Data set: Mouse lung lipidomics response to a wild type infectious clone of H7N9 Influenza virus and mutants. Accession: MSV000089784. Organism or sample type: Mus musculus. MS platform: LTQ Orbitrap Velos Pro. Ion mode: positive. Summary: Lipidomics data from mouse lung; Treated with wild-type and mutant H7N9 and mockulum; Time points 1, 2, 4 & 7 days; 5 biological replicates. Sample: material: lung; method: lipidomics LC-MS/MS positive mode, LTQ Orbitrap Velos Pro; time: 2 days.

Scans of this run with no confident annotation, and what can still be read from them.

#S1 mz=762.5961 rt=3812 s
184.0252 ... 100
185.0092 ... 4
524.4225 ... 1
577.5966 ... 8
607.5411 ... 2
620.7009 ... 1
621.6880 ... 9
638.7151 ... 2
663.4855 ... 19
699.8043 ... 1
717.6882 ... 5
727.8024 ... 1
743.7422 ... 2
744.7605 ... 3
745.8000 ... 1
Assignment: Tentative composition C42H85NO8P+. This scan alone may not settle the call.

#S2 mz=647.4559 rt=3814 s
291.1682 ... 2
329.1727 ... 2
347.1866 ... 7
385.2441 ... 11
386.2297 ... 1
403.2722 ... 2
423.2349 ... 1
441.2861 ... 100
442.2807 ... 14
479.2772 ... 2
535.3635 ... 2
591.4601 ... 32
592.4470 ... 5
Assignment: Ion formula C42H64O3P+; adduct and structure open. This scan alone may not settle the call.

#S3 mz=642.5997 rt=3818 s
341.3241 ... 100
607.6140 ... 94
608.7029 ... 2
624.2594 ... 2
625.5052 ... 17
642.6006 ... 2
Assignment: Tentative composition C39H80NO5+. Some main peaks are unassigned, so the spectrum may be mixed.

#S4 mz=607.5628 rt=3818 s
95.0853 ... 44 = C7H11+
97.1010 ... 24 = C7H13+
99.0801 ... 1
99.1166 ... 1
109.1009 ... 31 = C8H13+
111.1165 ... 13 = C8H15+
113.1322 ... 1
123.1164 ... 18 = C9H15+
125.1320 ... 2 = C9H17+
137.1320 ... 10 = C10H17+
151.1476 ... 4 = C11H19+
165.1629 ... 2
179.1787 ... 1
193.1949 ... 1
249.2565 ... 5 = C18H33+
267.2672 ... 16 = C18H35O+
495.2645 ... 2
607.5634 ... 100 = C39H75O4+ (precursor)
Assignment: Ion formula C39H75O4+; adduct and structure open.

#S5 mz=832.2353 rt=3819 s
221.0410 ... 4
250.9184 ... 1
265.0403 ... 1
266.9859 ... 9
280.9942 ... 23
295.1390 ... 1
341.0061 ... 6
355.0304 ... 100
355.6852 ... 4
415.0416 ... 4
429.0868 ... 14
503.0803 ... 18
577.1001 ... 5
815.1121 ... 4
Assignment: Reads as siloxane background ion. This scan alone may not settle the call.

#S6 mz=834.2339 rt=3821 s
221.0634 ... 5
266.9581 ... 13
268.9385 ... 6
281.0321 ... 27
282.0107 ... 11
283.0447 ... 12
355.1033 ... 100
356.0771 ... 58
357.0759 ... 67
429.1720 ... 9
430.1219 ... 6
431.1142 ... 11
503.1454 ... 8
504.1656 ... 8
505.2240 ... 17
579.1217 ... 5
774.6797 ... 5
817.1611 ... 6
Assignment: Reads as siloxane background ion. This scan alone may not settle the call.

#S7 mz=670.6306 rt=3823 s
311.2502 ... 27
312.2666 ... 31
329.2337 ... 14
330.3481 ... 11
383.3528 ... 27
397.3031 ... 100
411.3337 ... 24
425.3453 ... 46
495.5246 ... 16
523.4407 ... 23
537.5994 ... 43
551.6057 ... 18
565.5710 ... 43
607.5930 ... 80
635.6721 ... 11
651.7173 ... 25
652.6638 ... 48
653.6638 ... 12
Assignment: Tentative composition C41H84NO5+.

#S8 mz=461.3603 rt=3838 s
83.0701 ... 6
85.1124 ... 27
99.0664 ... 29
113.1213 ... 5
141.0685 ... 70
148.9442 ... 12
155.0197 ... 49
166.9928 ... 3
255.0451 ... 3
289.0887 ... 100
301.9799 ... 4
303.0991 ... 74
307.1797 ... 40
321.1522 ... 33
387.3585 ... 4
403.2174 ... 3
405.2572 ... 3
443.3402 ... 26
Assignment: Ion formula C29H49O4+; adduct and structure open. This scan alone may not settle the call. Some main peaks are unassigned, so the spectrum may be mixed.

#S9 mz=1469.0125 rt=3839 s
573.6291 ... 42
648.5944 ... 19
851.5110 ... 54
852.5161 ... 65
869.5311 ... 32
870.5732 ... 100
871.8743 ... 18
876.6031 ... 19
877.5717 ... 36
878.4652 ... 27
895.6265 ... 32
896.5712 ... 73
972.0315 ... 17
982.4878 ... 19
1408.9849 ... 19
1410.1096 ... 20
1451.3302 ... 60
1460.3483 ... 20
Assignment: Tentative composition C81H148NO17P2+. Some main peaks are unassigned, so the spectrum may be mixed.

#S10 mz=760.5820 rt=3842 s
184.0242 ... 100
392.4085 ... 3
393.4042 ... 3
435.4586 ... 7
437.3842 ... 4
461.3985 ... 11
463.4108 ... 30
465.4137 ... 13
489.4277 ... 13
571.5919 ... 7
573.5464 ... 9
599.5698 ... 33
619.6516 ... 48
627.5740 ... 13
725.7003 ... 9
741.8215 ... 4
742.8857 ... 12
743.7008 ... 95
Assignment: Tentative composition C42H83NO8P+.

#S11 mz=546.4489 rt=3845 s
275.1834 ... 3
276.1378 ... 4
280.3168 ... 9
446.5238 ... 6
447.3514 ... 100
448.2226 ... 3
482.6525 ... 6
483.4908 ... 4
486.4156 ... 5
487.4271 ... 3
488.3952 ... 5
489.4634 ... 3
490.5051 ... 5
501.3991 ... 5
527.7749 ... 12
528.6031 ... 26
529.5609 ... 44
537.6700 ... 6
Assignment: Tentative composition C34H60NO4+.

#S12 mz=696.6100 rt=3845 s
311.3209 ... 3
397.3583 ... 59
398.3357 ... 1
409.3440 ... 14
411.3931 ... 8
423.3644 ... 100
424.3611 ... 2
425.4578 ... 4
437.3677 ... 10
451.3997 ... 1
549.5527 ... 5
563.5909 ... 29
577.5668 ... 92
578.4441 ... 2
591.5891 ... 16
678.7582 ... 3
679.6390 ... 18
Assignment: Ion formula C42H82NO6+; adduct and structure open. This scan alone may not settle the call.

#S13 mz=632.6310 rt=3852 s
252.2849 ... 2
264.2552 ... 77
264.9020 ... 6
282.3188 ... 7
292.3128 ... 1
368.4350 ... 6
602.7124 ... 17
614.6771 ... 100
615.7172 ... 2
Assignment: Ion formula C42H82NO2+; adduct and structure open. This scan alone may not settle the call. Some main peaks are unassigned, so the spectrum may be mixed.

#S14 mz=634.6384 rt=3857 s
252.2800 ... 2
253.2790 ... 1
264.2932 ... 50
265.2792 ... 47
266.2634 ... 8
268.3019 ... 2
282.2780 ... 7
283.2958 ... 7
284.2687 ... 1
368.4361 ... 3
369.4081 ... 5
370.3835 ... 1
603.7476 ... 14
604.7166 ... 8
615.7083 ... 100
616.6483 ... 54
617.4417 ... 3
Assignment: Tentative composition C42H82NO2+. What was isolated is the M+2 isotope of that ion.

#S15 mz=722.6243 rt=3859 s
409.3730 ... 3
423.3810 ... 100 = C27H51O3+
425.3441 ... 12
435.3649 ... 2
437.3838 ... 11
449.3875 ... 9
451.4010 ... 3
477.4299 ... 4
547.5045 ... 4 = C36H67O3+
549.5497 ... 2
561.5062 ... 1
575.5571 ... 9
589.5648 ... 13
603.5809 ... 54
604.2734 ... 2
617.5682 ... 3
704.8448 ... 2
705.6405 ... 21
Assignment: Ion C44H84NO6+, likely [M+NH4]+ of C44H80O6; structure open. Likely class: Glycerolipids. This scan alone may not settle the call.

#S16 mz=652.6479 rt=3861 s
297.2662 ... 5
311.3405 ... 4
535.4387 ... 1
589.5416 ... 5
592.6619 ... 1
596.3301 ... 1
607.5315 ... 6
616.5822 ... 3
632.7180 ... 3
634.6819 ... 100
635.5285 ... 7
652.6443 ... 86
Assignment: Reads as inorganic or metal-containing ion.

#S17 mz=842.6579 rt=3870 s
184.0209 ... 20
184.9676 ... 2
549.6171 ... 15
559.4937 ... 3
561.5132 ... 21
571.5170 ... 5 = C35H72O3P+
575.6354 ... 3
576.9780 ... 1
577.6053 ... 6
586.6047 ... 3
587.5280 ... 100
588.5618 ... 3
589.5475 ... 22
615.5809 ... 16 = C38H80O3P+
658.7404 ... 4
783.6758 ... 2
825.0114 ... 2
825.9089 ... 8
Assignment: Ion C48H93NO8P+, likely [M+H]+ of C48H92NO8P; structure open. This scan alone may not settle the call.

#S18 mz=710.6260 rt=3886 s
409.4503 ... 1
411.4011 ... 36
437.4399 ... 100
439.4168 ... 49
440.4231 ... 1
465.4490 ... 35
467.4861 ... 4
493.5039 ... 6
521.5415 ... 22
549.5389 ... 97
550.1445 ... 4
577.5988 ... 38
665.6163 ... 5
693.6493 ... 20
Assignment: Ion formula C43H84NO6+; adduct and structure open. This scan alone may not settle the call.

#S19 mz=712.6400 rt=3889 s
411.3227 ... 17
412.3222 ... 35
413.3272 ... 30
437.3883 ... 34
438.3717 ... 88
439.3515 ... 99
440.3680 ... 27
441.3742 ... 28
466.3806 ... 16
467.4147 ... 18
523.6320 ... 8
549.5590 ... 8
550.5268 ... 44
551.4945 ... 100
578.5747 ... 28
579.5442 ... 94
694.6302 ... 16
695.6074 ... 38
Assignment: Tentative composition C43H86NO6+.

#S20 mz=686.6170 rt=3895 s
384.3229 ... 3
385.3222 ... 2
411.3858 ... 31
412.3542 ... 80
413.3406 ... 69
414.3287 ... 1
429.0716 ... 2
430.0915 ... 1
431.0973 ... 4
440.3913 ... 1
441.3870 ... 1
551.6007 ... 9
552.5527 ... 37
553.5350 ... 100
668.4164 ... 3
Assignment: Tentative composition C41H82NO6+.

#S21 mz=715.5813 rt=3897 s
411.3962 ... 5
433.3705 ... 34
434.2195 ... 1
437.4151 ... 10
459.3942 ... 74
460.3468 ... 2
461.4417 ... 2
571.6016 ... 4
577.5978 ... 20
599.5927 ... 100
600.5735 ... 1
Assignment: Ion formula C43H80NaO6+; adduct and structure open. This scan alone may not settle the call.

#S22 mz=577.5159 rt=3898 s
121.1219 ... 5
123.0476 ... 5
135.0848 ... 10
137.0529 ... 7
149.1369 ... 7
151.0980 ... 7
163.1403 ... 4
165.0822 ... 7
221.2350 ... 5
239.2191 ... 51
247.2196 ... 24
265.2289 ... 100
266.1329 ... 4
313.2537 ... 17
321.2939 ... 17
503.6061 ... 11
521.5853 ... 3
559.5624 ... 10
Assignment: Ion formula C37H69O4+; adduct and structure open. This scan alone may not settle the call. Some main peaks are unassigned, so the spectrum may be mixed.

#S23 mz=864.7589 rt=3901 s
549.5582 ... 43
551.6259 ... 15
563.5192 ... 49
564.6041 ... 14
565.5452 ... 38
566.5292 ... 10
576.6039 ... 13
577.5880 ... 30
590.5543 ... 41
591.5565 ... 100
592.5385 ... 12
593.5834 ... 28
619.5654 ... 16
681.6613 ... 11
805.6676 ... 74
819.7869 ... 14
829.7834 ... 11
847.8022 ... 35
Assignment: Tentative composition C53H102NO7+. Another ion of the same compound would help confirm this.

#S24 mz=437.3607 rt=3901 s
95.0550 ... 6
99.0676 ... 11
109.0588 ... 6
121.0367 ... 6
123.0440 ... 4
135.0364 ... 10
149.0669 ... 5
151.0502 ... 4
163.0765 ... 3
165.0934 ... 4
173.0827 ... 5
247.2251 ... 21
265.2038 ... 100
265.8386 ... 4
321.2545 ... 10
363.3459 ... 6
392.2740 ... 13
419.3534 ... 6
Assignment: Ion formula C27H49O4+; adduct and structure open. This scan alone may not settle the call. Some main peaks are unassigned, so the spectrum may be mixed.

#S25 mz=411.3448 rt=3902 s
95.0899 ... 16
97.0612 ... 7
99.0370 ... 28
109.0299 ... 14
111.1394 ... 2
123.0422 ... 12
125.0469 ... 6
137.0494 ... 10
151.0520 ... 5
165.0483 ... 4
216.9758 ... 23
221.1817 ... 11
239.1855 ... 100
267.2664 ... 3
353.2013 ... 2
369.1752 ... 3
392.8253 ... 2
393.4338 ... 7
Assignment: Ion formula C25H47O4+; adduct and structure open. This scan alone may not settle the call. Some main peaks are unassigned, so the spectrum may be mixed.
